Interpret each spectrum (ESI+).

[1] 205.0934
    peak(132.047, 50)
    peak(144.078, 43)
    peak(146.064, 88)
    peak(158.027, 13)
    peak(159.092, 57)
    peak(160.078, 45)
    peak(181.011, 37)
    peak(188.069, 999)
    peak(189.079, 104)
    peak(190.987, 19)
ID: Formula candidates: C9H12F3N2+ (42% of fragment height). Retention 79 s.

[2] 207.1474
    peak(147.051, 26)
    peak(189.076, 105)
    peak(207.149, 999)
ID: Best ion formula, uncertain: C12H19N2O+. This scan alone may not settle the call. Retention 127 s.

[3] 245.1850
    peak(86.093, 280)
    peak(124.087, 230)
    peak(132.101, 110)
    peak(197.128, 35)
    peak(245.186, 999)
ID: Tentatively Leucylleucine, CC(C)CC(N)C(=O)NC(CC(C)C)C(=O)O or a related isomer (C12H24N2O3, [M+H]+). Class: Carboxylic acids and derivatives. Retention 144 s.
Peak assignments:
- 132.101: C6H14NO2+ (loss of C6H11NO)
- 197.128: C10H17N2O2+ (loss of C2H8O)
- 245.186: C12H25N2O3+ precursor
Candidates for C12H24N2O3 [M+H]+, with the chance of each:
- Leucylleucine, CC(C)CC(N)C(=O)NC(CC(C)C)C(=O)O: 0.51
- H-Leu-Ile-OH, CCC(C)C(NC(=O)C(N)CC(C)C)C(=O)O: 0.05
- H-Ile-Leu-OH, CCC(C)C(N)C(=O)NC(CC(C)C)C(=O)O: 0.04
- Isoleucylisoleucine, CCC(C)C(N)C(=O)NC(C(=O)O)C(C)CC: 0.03
- other: 0.37

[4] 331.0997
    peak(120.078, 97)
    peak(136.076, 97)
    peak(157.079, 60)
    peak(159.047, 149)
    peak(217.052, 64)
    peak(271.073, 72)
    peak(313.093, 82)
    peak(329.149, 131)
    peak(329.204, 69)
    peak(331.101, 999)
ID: Composition C12H20NaO9+; not identified further. Another ion of the same compound would help confirm this. Retention 145 s.

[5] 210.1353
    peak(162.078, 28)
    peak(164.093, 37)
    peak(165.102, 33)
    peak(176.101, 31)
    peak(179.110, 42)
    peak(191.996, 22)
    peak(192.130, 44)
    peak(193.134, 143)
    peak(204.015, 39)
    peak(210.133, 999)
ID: Composition C9H16N5O+; not identified further. Retention 156 s.

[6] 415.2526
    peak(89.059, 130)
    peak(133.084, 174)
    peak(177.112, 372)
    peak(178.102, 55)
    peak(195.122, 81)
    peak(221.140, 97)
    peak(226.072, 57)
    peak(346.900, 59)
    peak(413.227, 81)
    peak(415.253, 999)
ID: Likely Nonaethylene glycol, OCCOCCOCCOCCOCCOCCOCCOCCOCCO (C18H38O10, [M+H]+). Retention 162 s.
Peak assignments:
- 89.059: C4H9O2+
- 177.112: C8H17O4+
- 195.122: C8H19O5+
- 221.140: C10H21O5+ (loss of C8H18O5)
- 415.253: C18H39O10+ precursor
Candidates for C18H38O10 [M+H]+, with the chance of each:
- Nonaethylene glycol, OCCOCCOCCOCCOCCOCCOCCOCCOCCO: 0.71
- OCCOCCOCCOCC(COCCO)COCCOCCOCCO: 0.03
- OCCOCCOCCOCCOCCOCC(O)CCC(CO)(CO)CO: 0.03
- other: 0.23

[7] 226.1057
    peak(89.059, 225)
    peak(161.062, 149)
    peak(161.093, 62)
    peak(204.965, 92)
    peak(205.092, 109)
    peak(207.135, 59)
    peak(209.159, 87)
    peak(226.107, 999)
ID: Composition C9H17NNaO4+; not identified further. Another ion of the same compound would help confirm this. Retention 165 s.

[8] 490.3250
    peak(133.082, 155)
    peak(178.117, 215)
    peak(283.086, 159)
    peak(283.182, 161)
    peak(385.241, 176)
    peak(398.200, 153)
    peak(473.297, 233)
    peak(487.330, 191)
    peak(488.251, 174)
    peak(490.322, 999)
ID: Best ion formula, uncertain: C21H48NO11+. This scan alone may not settle the call. Retention 187 s.

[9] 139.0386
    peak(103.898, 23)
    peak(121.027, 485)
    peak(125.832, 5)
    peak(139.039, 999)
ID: Composition C7H7O3+; not identified further. This scan alone may not settle the call. Retention 187 s.

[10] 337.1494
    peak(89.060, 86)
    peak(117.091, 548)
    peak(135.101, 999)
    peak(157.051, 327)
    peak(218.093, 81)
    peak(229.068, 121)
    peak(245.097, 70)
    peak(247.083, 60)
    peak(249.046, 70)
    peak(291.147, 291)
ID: Best ion formula, uncertain: C14H25O9+. Another ion of the same compound would help confirm this. Retention 190 s.
Peak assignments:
- 89.060: C4H9O2+
- 117.091: C6H13O2+
- 135.101: C6H15O3+
- 247.083: C10H15O7+ (loss of C4H10O2)

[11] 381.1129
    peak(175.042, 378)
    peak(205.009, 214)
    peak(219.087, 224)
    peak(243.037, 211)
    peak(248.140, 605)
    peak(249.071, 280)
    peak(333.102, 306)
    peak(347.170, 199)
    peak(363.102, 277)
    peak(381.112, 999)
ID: Precursor loses H2O to 363.102, C5H8O4 to 249.071. Retention 192 s.

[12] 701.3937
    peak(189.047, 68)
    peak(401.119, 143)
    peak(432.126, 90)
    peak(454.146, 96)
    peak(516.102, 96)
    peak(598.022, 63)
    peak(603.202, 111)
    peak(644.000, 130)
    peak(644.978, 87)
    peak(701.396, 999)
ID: Best ion formula, uncertain: C30H62NaO16+. Another ion of the same compound would help confirm this. Retention 196 s.

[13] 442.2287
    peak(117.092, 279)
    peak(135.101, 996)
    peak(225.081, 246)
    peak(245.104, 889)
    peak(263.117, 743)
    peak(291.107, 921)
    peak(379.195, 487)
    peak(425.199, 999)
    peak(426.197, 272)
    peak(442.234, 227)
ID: Fragments with one fitting formula: 135.101 C6H15O3+, 117.092 C6H13O2+. Retention 207 s.

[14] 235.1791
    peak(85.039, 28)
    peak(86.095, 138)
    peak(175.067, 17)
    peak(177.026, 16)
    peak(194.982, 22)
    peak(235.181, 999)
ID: Best ion formula, uncertain: C14H23N2O+. This scan alone may not settle the call. Retention 212 s.

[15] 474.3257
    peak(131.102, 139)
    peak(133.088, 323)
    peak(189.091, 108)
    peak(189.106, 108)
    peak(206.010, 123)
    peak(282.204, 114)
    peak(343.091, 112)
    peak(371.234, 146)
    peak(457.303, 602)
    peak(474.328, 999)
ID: Best ion formula, uncertain: C21H48NO10+. Another ion of the same compound would help confirm this. Retention 216 s.

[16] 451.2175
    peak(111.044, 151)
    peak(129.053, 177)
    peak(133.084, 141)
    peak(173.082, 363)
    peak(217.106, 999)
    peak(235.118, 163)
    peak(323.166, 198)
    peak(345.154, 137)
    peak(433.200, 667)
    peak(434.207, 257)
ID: C20H35O11+; most likely C20H34O11 as [M+H]+. No structure assigned. Class: Carboxylic acids and derivatives. This scan alone may not settle the call. Retention 217 s.
Peak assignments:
- 111.044: C6H7O2+
- 173.082: C8H13O4+
- 217.106: C10H17O5+
- 235.118: C10H19O6+
- 345.154: C16H25O8+ (loss of C4H10O3)
Candidates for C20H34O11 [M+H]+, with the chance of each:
- O=C(O)CCCCC(=O)OCCOCCOC(=O)CCCCC(=O)OCCOCCO (in silico): 0.07
- O=C(CCCCC(=O)OCCOCCOC(=O)CCCCC(=O)OCCO)OCCO (in silico): 0.05
- other: 0.88

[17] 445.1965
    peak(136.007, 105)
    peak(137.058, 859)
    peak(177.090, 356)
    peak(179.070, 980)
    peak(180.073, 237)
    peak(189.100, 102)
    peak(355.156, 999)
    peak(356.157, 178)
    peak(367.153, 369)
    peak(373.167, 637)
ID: Best ion formula, uncertain: C23H29N2O7+. Retention 219 s.
Peak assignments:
- 177.090: C11H13O2+
- 179.070: C10H11O3+
- 355.156: C21H23O5+ (loss of C2H6N2O2)
- 367.153: C22H23O5+ (loss of CH6N2O2)
- 373.167: C21H25O6+ (loss of C2H4N2O)

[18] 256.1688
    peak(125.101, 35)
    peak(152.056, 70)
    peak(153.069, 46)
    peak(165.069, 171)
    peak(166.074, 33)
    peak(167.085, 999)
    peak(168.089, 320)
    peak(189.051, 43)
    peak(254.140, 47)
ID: Composition C17H22NO+; not identified further. Class: Benzene and substituted derivatives. This scan alone may not settle the call. Retention 221 s.
Peak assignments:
- 153.069: C12H9+ (loss of C5H13NO)
- 167.085: C13H11+ (loss of C4H11NO)

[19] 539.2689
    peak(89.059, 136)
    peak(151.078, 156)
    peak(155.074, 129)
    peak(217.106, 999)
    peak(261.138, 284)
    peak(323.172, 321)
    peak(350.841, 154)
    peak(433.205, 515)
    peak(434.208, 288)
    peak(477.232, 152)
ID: C24H43O13+; most likely C24H42O13 as [M+H]+. No structure assigned. Class: Carboxylic acids and derivatives. This scan alone may not settle the call. Retention 225 s.
Peak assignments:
- 89.059: C4H9O2+
- 217.106: C10H17O5+
- 323.172: C14H27O8+
- 433.205: C20H33O10+ (loss of C4H10O3)
- 477.232: C22H37O11+ (loss of C2H6O2)
Candidates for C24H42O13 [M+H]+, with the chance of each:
- O=C(CCCCC(=O)OCCOCCOC(=O)CCCCC(=O)OCCOCCO)OCCOCCO (in silico): 0.11
- other: 0.89

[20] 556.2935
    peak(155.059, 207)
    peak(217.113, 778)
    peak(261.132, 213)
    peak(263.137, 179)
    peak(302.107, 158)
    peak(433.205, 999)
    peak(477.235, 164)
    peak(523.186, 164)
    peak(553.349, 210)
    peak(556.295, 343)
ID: Composition C24H46NO13+; not identified further. This scan alone may not settle the call. Retention 226 s.

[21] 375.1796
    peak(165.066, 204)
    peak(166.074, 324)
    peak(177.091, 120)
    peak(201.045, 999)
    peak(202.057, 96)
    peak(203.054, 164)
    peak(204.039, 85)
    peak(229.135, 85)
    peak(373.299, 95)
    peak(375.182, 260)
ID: Best ion formula, uncertain: C21H27O6+. This scan alone may not settle the call. Some main peaks are unassigned, so the spectrum may be mixed. Retention 248 s.

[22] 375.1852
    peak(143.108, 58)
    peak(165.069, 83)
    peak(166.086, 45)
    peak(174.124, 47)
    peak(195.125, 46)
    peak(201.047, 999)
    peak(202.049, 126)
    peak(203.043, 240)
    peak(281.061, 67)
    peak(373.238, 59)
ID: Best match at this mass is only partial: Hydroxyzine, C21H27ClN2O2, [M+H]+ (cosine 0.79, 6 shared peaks). Retention 248 s.

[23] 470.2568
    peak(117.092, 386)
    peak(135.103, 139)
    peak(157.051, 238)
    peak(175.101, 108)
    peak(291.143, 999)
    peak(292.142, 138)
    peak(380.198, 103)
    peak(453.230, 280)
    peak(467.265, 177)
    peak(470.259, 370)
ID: Formula candidates: C24H40NO6S+ (72% of fragment height). Precursor loses NH3 to 453.230. Fragments with one fitting formula: 117.092 C6H13O2+. Retention 251 s.

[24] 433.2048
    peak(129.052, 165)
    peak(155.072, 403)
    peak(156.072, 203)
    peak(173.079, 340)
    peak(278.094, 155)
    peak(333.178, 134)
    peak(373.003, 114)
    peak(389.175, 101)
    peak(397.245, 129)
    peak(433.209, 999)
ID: Best ion formula, uncertain: C20H33O10+. This scan alone may not settle the call. Retention 252 s.

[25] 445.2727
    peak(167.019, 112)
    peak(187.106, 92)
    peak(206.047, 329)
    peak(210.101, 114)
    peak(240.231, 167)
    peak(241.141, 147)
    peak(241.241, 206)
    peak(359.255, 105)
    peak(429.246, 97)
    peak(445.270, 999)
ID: [M+Na]+ of C20H42N2O5S; probably CCCCCCCCCCCC(=O)NCCC[N+](C)(C)CC(O)CS(=O)(=O)[O-] or a near isomer. Class: Fatty Acyls. Another ion of the same compound would help confirm this. Retention 281 s.
Peak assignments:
- 240.231: C15H30NO+
- 241.141: C11H22NaO4+
- 359.255: C18H35N2O5+ (loss of C2H7NaS)
- 445.270: C20H42N2NaO5S+ precursor

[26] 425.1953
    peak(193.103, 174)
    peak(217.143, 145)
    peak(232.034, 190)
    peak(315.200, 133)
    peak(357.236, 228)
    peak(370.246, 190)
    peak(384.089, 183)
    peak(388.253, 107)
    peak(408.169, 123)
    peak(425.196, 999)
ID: Best ion formula, uncertain: C23H30NaO6+. Another ion of the same compound would help confirm this. Retention 288 s.

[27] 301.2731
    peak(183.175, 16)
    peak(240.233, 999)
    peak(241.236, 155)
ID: Best ion formula, uncertain: C18H37O3+. Another ion of the same compound would help confirm this. Some main peaks are unassigned, so the spectrum may be mixed. Retention 288 s.

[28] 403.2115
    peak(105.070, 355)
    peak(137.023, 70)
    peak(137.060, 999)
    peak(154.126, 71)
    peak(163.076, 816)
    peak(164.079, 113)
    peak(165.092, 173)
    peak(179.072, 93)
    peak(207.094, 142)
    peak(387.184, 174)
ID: C23H31O6+; most likely C23H30O6 as [M+H]+. No structure assigned. Retention 288 s.
Peak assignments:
- 105.070: C8H9+
- 137.023: C7H5O3+
- 137.060: C8H9O2+
- 163.076: C10H11O2+
- 165.092: C10H13O2+
Candidates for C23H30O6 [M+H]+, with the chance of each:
- CCOC(CCc1ccc(O)c(OC)c1)CC(=O)CCc1ccc(O)c(OC)c1 (in silico): 0.20
- other: 0.80

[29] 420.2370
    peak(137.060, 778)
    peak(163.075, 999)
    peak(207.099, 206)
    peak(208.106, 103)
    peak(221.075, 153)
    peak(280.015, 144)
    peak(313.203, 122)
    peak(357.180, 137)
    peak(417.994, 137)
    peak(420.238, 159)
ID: Best ion formula, uncertain: C23H34NO6+. Another ion of the same compound would help confirm this. Retention 289 s.
Peak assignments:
- 137.060: C8H9O2+
- 163.075: C10H11O2+
- 313.203: C20H27NO2+•
- 420.238: C23H34NO6+ precursor

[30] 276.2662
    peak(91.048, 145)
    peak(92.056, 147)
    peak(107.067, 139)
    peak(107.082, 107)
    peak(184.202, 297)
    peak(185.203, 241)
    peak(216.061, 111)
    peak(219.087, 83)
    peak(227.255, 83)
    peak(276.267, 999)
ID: Best ion formula, uncertain: C19H34N+. This scan alone may not settle the call. Retention 306 s.

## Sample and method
Organism: Homo sapiens
Mass spectrometer: maXis
Preparation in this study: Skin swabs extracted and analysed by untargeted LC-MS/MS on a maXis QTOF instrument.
Clinical group: psoriasis
Material: skin swab
Title: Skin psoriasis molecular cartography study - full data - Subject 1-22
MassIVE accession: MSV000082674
